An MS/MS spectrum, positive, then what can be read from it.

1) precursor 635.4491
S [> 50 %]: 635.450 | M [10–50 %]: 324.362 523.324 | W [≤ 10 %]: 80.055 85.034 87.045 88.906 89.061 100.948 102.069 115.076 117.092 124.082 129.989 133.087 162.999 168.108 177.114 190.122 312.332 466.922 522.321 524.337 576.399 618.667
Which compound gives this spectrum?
Ion formula probably C35H64NaO8+. A better scan would help confirm this. RT 6.5 min.

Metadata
Sample origin: Zea mays
Acquired on: Q-Exactive
Preparation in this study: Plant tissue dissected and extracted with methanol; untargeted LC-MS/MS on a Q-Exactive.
Material: corn plant tissue
Extract: methanol
Treatment: untreated control
Title: Corn-Bacillus Interaction V
Repository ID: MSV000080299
